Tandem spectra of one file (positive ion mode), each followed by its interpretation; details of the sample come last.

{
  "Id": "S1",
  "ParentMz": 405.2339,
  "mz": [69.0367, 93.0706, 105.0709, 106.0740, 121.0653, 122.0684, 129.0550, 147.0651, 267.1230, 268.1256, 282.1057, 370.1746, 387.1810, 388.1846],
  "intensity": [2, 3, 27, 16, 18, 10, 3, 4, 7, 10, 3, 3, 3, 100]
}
Small ions: 121.0653 C8H9O+, 105.0709 C8H9+. No formula scored well. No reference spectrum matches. RT = 0.5 min

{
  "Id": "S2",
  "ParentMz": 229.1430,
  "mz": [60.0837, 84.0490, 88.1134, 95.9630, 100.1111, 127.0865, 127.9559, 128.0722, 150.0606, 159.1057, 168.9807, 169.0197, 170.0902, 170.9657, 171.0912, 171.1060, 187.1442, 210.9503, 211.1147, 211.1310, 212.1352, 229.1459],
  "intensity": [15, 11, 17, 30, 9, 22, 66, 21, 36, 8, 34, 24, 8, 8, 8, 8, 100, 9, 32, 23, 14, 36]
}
Small ions: 171.0912 C11H11N2+, 100.1111 C6H14N+. No formula scored well. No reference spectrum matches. RT = 1.2 min

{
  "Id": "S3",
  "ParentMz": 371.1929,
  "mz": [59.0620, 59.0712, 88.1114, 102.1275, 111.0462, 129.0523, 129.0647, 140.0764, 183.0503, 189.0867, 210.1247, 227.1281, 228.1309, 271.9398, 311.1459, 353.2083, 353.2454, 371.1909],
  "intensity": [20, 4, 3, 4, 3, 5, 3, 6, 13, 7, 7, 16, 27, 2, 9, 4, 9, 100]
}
Small ions: 102.1275 C6H16N+, 88.1114 C5H14N+. No formula scored well. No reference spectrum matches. RT = 1.6 min

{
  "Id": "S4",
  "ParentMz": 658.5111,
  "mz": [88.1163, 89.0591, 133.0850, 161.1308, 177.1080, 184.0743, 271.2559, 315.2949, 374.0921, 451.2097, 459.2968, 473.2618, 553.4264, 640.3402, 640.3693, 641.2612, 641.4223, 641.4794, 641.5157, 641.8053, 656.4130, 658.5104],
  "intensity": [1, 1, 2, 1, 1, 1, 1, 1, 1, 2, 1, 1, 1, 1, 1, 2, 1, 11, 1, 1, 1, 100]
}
Ion formula probably C33H72NO11+. RT = 2.0 min

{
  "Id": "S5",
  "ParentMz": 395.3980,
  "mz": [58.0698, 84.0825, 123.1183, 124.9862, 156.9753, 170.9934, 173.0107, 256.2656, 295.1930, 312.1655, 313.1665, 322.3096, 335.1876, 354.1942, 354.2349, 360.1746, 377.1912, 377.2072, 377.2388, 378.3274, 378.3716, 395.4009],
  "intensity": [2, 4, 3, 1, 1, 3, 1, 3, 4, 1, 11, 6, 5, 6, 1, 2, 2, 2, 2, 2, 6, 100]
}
Mass differences fit NH3 to 378.3716. No formula scored well. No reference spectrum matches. RT = 2.1 min

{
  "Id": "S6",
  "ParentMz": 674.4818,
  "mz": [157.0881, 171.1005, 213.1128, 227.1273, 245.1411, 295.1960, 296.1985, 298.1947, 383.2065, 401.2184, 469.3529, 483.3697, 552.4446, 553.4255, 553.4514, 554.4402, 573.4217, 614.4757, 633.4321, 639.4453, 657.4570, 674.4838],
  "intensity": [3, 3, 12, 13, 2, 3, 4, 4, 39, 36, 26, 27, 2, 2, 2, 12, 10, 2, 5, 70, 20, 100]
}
Ion formula probably C36H68NO10+. RT = 2.2 min.
Peaks:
- 213.1128 = C11H17O4+
- 227.1273 = C12H19O4+
- 401.2184 = C20H33O8+
- 469.3529 = C27H49O6+
- 483.3697 = C28H51O6+
- 554.4402 = C32H60NO6+
- 639.4453 = C36H63O9+
- 657.4570 = C36H65O10+
- 674.4838 = C36H68NO10+ precursor

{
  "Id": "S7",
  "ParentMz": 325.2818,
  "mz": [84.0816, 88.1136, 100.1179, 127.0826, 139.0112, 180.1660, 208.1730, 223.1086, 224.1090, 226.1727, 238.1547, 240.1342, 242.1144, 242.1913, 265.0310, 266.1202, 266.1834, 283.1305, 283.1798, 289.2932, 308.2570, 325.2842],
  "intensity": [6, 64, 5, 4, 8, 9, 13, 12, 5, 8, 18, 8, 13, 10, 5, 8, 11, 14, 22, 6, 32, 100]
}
Mass differences fit NH3 to 308.2570. Small ions: 84.0816 C5H10N+. No formula scored well. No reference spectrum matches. RT = 2.3 min

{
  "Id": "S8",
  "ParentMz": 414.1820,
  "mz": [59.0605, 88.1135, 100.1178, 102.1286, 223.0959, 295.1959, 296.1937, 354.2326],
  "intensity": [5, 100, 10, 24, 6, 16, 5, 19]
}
Small ions: 102.1286 C6H16N+, 59.0605 C2H7N2+. No formula scored well. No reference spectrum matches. RT = 2.3 min

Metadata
Species: Mus musculus
Study design: Lipidomics of plasma, kidney, sciatic nerve and retina from control (db/m) and diabetic (db/db) mice. The study compares diabetic with control animals within each tissue to look at microvascular complications.
Health: control
Genotype: db/m
Material: retina
Enos background: +/+
Dataset: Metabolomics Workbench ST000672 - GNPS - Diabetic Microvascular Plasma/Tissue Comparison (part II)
